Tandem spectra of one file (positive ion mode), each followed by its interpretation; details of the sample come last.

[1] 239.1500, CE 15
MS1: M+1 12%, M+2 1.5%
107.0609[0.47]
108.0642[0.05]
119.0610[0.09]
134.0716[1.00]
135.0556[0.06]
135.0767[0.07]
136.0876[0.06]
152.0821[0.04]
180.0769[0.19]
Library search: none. Candidate ion formulas, none certain: C11H19N4O2+ (score 0.83, explains 79%). Under C11H19N4O2+: assigned ions: 180.0769 C8H10N3O2+, 152.0821 C7H10N3O+, 136.0876 C7H10N3+, 135.0556 C7H7N2O+, 134.0716 C7H8N3+, 119.0610 C7H7N2+, 107.0609 C6H7N2+. Losses from the precursor: C3H9N to 180.0769. Eluted at 732 s.

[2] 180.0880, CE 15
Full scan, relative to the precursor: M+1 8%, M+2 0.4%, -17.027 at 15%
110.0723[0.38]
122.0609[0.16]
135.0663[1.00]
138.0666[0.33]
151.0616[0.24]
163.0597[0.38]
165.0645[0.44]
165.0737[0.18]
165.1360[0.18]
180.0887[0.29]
Ion formula probably C7H10N5O+. (p = 0.83). Eluted at 764 s.
Structure candidates for C7H9N5O [M+H]+, most likely first: 2-amino-6-methyl-7,8-dihydro-3H-pteridin-4-one, CC1=Nc2c(nc(N)[nH]c2=O)NC1: 5% | 2-amino-7-methyl-7,8-dihydro-3H-pteridin-4-one, CC1C=Nc2c(nc(N)[nH]c2=O)N1: 4% | 3,5-methylguanine, Cn1cnc2c(=O)nc(N)n(C)c21: 4% | 2-amino-6-methyl-5,8-dihydro-3H-pteridin-4-one, CC1=CNc2nc(N)[nH]c(=O)c2N1: 4% | something else: 83%
Fragment ions: m/z 110.0723 C5H8N3+ (C2H2N2O lost) | m/z 135.0663 C6H7N4+ (CH3NO lost) | m/z 138.0666 C6H8N3O+ (CH2N2 lost) | m/z 151.0616 C6H7N4O+ (CH3N lost) | m/z 165.0645 C6H7N5O+• | m/z 180.0887 C7H10N5O+ precursor

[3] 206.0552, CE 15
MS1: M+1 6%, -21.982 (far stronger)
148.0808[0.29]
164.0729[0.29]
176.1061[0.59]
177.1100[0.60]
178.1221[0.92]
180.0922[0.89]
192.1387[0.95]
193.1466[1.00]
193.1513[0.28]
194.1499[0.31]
Ion formula probably C5H14NNaO4P+. This ion alone may not settle the call. Much of the strong signal is not assigned to this ion. Eluted at 789 s.

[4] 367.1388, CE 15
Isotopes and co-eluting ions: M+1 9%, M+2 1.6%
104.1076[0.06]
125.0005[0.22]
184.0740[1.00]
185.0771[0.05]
Likely Phosphocholine, C[N+](C)(C)CCOP(=O)([O-])O (C5H14NO4P, [2M+H]+). This ion alone may not settle the call. (p = 0.89). Eluted at 780 s.
Fragment ions: m/z 104.1076 C5H14NO+ choline | m/z 125.0005 C2H6O4P+ | m/z 184.0740 C5H15NO4P+ phosphocholine head group

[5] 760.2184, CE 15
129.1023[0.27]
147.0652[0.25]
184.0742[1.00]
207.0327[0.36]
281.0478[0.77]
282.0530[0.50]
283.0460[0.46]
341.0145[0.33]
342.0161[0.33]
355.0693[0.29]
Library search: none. No confident formula. The spectrum may be mixed. Eluted at 799 s.

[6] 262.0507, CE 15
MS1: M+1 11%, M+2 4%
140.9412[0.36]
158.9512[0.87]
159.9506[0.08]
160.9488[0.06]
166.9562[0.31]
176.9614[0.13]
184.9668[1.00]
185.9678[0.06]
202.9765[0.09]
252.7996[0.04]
Likely inorganic or metal-containing ion. (p = 0.80). Eluted at 784 s.

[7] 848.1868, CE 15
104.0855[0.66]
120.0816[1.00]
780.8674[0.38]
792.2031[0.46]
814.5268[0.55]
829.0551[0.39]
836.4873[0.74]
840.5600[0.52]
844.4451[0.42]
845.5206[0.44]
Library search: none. No confident formula. Fragments with one fitting formula: 120.0816 C8H10N+. The spectrum may be mixed. Eluted at 771 s.

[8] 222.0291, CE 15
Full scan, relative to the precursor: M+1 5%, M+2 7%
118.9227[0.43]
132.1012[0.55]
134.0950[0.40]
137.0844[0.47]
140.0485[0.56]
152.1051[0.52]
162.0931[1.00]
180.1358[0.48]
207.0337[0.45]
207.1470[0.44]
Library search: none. No confident formula. Eluted at 786 s.

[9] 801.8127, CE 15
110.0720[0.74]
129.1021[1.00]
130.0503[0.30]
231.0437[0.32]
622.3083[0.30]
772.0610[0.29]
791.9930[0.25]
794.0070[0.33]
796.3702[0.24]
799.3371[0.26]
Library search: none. No confident formula. Fragments with one fitting formula: 130.0503 C5H8NO3+. The spectrum may be mixed. Eluted at 827 s.

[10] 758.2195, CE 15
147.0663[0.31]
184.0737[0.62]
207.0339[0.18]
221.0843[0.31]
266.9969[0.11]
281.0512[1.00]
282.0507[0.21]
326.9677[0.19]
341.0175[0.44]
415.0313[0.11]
Likely siloxane background ion. (p = 0.95) The spectrum may be mixed. Eluted at 772 s.

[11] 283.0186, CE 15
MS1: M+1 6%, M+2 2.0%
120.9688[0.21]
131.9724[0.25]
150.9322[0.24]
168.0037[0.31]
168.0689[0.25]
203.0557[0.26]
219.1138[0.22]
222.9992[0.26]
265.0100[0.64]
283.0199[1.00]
Ion formula probably C6H13NaO9P+. Much of the strong signal is not assigned to this ion. Eluted at 741 s.

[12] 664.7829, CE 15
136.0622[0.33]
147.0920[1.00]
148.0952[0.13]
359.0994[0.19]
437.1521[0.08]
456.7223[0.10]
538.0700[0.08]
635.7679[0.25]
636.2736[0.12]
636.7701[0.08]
Likely multiply charged ion. This ion alone may not settle the call. (p = 0.90) The spectrum may be mixed. Eluted at 742 s.

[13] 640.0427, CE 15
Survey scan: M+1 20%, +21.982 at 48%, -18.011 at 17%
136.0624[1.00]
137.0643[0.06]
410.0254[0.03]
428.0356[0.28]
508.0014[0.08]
Tentatively Nc1ncnc2c1ncn2C1OC(COP(=O)(O)OP(=O)(O)OCC(O)C(O)C(O)C=O)C(O)C1OP(=O)(O)O or a related isomer (C15H24N5O17P3, [M+H]+). Likely class: Purine nucleotides. (p = 0.53). Eluted at 730 s.
Structure candidates for C15H24N5O17P3 [M+H]+, most likely first: Nc1ncnc2c1ncn2C1OC(COP(=O)(O)OP(=O)(O)OCC(O)C(O)C(O)C=O)C(O)C1OP(=O)(O)O: 14% | Nc1ncnc2c1ncn2C1OC(COP(=O)(O)OP(=O)(O)OCC2OC(O)C(O)C2O)C(O)C1OP(=O)(O)O: 5% | ADP-ribose 2'-phosphate, Nc1ncnc2c1ncn2C1OC(COP(=O)(O)OP(=O)(O)OC2OC(CO)C(O)C2O)C(O)C1OP(=O)(O)O: 3% | something else: 78%
Fragment ions: m/z 136.0624 C5H6N5+

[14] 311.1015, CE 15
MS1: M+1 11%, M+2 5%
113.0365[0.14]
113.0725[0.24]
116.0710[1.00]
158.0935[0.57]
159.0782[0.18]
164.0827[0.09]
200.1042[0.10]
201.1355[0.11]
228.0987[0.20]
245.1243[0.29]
C9H19N4O6S+; most likely C9H18N4O6S as [M+H]+. No structure assigned. Likely class: Carboxylic acids and derivatives. (p = 0.76). Eluted at 743 s.
Fragment ions: m/z 116.0710 C5H10NO2+ | m/z 158.0935 C6H12N3O2+ | m/z 164.0827 C8H10N3O+ | m/z 200.1042 C8H14N3O3+ | m/z 201.1355 C8H17N4O2+ | m/z 228.0987 C9H14N3O4+ (H5NO2S lost) | m/z 245.1243 C9H17N4O4+ (H2O2S lost)

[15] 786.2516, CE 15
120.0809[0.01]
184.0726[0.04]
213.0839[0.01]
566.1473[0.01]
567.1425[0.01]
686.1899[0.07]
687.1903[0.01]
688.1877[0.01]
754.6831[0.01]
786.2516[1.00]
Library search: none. No confident formula. Fragments with one fitting formula: 120.0809 C8H10N+. The spectrum may be mixed. Eluted at 807 s.

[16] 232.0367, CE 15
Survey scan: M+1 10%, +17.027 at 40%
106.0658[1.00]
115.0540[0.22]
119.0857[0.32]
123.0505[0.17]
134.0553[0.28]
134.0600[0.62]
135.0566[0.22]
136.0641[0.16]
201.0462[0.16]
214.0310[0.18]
Ion formula probably C8H11NO5P+. A better scan would help confirm this. Eluted at 777 s.

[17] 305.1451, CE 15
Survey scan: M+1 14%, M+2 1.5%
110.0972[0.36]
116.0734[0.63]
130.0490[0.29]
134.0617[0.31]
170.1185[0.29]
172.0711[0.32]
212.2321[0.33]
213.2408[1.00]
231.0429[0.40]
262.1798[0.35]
Ion formula C11H21N4O6+; adduct and structure open. A better scan would help confirm this. Much of the strong signal is not assigned to this ion. Eluted at 726 s.

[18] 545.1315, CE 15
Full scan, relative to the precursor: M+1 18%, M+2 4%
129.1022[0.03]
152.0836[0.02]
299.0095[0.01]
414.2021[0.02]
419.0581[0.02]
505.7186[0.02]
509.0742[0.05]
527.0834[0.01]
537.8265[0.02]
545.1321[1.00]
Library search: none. No confident formula. Eluted at 759 s.

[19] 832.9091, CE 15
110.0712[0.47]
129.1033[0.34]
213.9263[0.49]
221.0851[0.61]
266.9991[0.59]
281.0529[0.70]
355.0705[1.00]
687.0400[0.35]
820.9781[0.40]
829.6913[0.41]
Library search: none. No confident formula. Fragments with one fitting formula: 129.1033 C6H13N2O+, 110.0712 C5H8N3+. The spectrum may be mixed. Eluted at 832 s.

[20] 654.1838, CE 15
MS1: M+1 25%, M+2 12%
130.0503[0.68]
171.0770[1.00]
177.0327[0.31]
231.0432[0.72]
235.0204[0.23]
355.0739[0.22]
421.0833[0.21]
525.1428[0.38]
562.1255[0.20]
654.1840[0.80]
Ion formula probably C22H36N7O12S2+. (p = 0.50). Eluted at 744 s.
Fragment ions: m/z 130.0503 C5H8NO3+ | m/z 171.0770 C7H11N2O3+ | m/z 562.1255 C15H28N7O12S2+ (C7H8 lost) | m/z 654.1840 C22H36N7O12S2+ precursor

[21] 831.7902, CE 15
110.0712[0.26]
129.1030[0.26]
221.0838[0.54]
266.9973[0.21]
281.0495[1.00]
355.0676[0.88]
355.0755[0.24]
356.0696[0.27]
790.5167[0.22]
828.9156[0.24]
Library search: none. No confident formula. Fragments with one fitting formula: 129.1030 C6H13N2O+, 110.0712 C5H8N3+. The spectrum may be mixed. Eluted at 818 s.

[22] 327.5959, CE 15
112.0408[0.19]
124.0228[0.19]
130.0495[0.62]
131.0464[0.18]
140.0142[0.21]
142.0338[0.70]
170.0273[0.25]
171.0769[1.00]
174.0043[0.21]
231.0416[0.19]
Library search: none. No confident formula. Eluted at 748 s.

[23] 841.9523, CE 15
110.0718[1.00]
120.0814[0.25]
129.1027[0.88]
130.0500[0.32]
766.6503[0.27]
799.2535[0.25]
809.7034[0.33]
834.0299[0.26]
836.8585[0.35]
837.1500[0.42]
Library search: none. No confident formula. Fragments with one fitting formula: 130.0500 C5H8NO3+, 120.0814 C8H10N+. The spectrum may be mixed. Eluted at 831 s.

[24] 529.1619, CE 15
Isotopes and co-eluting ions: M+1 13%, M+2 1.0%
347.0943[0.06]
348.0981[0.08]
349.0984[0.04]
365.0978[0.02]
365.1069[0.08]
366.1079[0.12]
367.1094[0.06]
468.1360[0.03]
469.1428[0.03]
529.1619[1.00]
Ion formula probably C18H32NaO16+. The selected precursor is its M+2 isotope peak. Eluted at 760 s.

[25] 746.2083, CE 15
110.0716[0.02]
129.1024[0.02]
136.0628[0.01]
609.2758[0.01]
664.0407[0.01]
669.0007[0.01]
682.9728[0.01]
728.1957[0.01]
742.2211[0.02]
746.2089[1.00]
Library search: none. No confident formula. Fragments with one fitting formula: 110.0716 C5H8N3+. The spectrum may be mixed. Eluted at 823 s.

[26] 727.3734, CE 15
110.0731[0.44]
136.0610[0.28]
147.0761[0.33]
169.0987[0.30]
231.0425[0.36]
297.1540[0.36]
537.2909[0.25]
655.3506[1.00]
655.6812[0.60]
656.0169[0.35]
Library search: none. No confident formula. Fragments with one fitting formula: 147.0761 C5H11N2O3+. The spectrum may be mixed. Eluted at 763 s.

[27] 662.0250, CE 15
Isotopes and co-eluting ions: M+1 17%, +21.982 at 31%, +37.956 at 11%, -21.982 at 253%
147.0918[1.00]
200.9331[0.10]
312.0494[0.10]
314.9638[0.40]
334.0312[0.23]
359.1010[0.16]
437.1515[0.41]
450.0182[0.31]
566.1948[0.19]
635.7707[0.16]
Tentatively ADP-ribose 2'-phosphate, Nc1ncnc2c1ncn2C1OC(COP(=O)(O)OP(=O)(O)OC2OC(CO)C(O)C2O)C(O)C1OP(=O)(O)O or a related isomer (C15H24N5O17P3, [M+Na]+). Likely class: Purine nucleotides. (p = 0.52). Eluted at 734 s.
Structure candidates for C15H24N5O17P3 [M+Na]+, most likely first: ADP-ribose 2'-phosphate, Nc1ncnc2c1ncn2C1OC(COP(=O)(O)OP(=O)(O)OC2OC(CO)C(O)C2O)C(O)C1OP(=O)(O)O: 18% | something else: 82%
Fragment ions: m/z 147.0918 C9H11N2+

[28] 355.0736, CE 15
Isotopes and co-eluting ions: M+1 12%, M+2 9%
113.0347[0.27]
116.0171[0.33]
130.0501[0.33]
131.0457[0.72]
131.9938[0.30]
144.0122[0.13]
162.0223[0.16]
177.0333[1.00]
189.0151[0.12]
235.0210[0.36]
Tentatively Cys-Gly disulfide, NC(CSSCC(N)C(=O)NCC(=O)O)C(=O)NCC(=O)O or a related isomer (C10H18N4O6S2, [M+H]+). (p = 0.52). Eluted at 751 s.
Structure candidates for C10H18N4O6S2 [M+H]+, most likely first: Cys-Gly disulfide, NC(CSSCC(N)C(=O)NCC(=O)O)C(=O)NCC(=O)O: 40% | something else: 60%
Fragment ions: m/z 113.0347 C4H5N2O2+ | m/z 116.0171 C4H6NOS+ | m/z 130.0501 C5H8NO3+ | m/z 131.0457 C4H7N2O3+ | m/z 144.0122 C5H6NO2S+ | m/z 162.0223 C5H8NO3S+ | m/z 177.0333 C5H9N2O3S+ | m/z 235.0210 C7H11N2O3S2+

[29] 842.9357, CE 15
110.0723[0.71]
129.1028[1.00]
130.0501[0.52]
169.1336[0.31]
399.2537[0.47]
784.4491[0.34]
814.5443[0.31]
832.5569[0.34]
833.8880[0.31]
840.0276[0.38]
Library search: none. No confident formula. Fragments with one fitting formula: 130.0501 C5H8NO3+, 129.1028 C6H13N2O+. The spectrum may be mixed. Eluted at 828 s.

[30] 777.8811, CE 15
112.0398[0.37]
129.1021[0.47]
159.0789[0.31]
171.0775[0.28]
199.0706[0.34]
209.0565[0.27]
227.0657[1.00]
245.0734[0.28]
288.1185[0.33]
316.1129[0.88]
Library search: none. No confident formula. Fragments with one fitting formula: 112.0398 C5H6NO2+. The spectrum may be mixed. Eluted at 788 s.

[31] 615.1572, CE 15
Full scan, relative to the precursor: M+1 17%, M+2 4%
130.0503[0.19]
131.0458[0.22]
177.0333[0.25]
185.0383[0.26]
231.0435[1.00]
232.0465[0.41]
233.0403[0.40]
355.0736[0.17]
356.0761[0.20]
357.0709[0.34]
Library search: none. No confident formula. Fragments with one fitting formula: 130.0503 C5H8NO3+. Eluted at 750 s.

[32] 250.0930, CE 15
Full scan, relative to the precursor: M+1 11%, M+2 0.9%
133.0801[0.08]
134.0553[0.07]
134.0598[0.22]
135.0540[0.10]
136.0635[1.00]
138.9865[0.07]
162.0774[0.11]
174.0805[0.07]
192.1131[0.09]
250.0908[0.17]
Ion formula probably C10H12N5O3+. (p = 0.81). Eluted at 789 s.
Fragment ions: m/z 134.0598 C8H8NO+ | m/z 136.0635 C7H8N2O+• | m/z 162.0774 C7H8N5+ (C3H4O3 lost)

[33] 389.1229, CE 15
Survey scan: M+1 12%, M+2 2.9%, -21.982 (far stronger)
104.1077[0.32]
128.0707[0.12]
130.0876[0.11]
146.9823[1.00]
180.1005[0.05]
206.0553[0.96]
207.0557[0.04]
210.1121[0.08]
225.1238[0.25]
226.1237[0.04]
Tentatively Phosphocholine, C[N+](C)(C)CCOP(=O)([O-])O (C5H14NO4P, [2M+Na]+). This ion alone may not settle the call. (p = 0.54). Eluted at 782 s.
Fragment ions: m/z 104.1077 C5H14NO+ | m/z 128.0707 C6H10NO2+ | m/z 130.0876 C6H12NO2+ | m/z 206.0553 C5H14NNaO4P+

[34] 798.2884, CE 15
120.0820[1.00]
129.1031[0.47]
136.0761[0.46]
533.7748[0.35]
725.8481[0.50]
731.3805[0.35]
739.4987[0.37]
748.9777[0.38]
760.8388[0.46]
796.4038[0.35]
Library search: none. No confident formula. Fragments with one fitting formula: 129.1031 C6H13N2O+, 120.0820 C8H10N+. The spectrum may be mixed. Eluted at 771 s.

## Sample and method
MS platform: Waters SYNAPT G2-S
